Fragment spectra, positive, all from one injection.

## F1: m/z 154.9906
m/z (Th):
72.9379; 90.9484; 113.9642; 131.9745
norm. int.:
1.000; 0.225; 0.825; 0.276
Reads as inorganic or metal-containing ion. Retention 1021 s.

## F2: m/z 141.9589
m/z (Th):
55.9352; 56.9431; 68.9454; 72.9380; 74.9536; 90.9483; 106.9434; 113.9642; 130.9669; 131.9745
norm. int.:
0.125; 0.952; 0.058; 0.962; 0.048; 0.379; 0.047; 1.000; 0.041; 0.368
Reads as inorganic or metal-containing ion. Retention 1021 s.

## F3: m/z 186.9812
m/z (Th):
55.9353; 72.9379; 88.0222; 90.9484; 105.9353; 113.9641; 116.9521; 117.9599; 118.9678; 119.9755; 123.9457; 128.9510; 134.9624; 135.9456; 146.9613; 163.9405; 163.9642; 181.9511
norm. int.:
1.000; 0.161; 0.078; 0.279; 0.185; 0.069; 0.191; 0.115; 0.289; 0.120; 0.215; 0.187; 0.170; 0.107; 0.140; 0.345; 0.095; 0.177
Reads as inorganic or metal-containing ion. Retention 1021 s.

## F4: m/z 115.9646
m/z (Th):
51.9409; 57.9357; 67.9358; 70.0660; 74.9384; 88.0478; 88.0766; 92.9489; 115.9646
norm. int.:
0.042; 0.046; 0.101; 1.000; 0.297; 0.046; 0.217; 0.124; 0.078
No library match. No confident formula. Retention 1021 s.

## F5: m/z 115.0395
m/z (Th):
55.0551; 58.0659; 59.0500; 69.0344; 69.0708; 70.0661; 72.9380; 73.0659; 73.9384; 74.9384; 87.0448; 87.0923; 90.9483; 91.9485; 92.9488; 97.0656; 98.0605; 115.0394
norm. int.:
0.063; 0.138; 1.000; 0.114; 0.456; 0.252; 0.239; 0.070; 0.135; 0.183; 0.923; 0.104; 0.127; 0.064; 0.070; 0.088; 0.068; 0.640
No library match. No confident formula. Losses from the precursor: CO to 87.0448, CH2O2 to 69.0344. By mass alone: 87.0448 C4H7O2+, 69.0344 C4H5O+, 59.0500 C3H7O+, 55.0551 C4H7+. Retention 1022 s.

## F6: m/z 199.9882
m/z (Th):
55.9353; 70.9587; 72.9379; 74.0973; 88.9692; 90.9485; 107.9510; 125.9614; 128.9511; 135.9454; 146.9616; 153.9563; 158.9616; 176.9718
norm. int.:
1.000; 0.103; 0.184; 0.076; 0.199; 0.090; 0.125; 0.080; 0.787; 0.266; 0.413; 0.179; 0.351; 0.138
Reads as inorganic or metal-containing ion. Retention 1022 s.

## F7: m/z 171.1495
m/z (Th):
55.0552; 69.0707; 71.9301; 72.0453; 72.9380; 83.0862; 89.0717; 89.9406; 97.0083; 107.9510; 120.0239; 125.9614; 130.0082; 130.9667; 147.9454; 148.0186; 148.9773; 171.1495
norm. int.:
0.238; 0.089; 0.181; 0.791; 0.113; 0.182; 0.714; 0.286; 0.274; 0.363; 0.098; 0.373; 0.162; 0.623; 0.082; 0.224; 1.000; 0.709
Best ion formula, uncertain: C9H19N2O+. Some main peaks are unassigned, so the spectrum may be mixed. Retention 1022 s.

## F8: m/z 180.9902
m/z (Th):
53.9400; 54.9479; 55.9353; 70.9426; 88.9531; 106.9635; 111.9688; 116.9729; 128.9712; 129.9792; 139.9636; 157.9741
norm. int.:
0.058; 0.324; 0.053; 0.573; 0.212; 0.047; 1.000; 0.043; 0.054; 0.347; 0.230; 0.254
Reads as inorganic or metal-containing ion. Retention 1022 s.

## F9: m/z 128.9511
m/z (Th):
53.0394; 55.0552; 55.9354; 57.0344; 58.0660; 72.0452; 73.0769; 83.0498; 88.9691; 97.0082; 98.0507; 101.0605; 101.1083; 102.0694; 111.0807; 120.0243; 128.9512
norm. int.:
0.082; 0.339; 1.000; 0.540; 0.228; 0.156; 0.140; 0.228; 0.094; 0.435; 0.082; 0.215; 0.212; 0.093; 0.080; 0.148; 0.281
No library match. No confident formula. Retention 1023 s.

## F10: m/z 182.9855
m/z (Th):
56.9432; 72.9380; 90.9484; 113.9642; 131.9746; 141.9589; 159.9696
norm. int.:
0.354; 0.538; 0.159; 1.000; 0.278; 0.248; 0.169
Reads as inorganic or metal-containing ion. Retention 1023 s.

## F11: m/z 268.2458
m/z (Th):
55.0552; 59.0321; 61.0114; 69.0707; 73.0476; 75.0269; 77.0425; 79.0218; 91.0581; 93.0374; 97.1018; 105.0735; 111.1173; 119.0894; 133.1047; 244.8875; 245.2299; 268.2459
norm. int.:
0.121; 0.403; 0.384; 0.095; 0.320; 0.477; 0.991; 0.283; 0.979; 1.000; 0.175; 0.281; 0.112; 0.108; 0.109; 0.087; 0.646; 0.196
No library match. No confident formula. By mass alone: 55.0552 C4H7+. Retention 1023 s.

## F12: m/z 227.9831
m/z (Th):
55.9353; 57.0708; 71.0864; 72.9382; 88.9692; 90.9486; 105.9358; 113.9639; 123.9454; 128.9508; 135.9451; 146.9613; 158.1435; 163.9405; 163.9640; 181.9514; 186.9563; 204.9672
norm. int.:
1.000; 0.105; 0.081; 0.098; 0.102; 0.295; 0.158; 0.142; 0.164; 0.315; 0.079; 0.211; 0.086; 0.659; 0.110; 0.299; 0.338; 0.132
Reads as inorganic or metal-containing ion. Retention 1023 s.

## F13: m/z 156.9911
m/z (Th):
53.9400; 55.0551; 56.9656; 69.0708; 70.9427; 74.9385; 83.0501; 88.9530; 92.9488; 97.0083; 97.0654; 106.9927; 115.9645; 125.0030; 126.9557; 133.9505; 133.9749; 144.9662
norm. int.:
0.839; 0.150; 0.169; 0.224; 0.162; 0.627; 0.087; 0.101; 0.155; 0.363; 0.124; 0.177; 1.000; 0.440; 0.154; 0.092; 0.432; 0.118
Reads as inorganic or metal-containing ion. Retention 1024 s.

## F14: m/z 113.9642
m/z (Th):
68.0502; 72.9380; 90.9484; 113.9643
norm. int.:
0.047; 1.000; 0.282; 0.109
Likely iron adduct ion: FeC2H4NO+. This scan alone may not settle the call. Retention 1024 s.

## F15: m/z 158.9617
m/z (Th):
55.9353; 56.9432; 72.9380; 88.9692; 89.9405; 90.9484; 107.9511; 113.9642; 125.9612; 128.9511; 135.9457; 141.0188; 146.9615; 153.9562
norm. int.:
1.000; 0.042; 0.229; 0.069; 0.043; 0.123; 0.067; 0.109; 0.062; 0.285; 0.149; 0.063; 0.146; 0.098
Reads as inorganic or metal-containing ion. Retention 1024 s.

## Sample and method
Acquired on: Q Exactive
Preparation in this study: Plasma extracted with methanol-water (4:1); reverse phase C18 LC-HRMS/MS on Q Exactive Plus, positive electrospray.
This injection: run type: pooled QC; method: C18 positive, Q Exactive Plus
Dataset: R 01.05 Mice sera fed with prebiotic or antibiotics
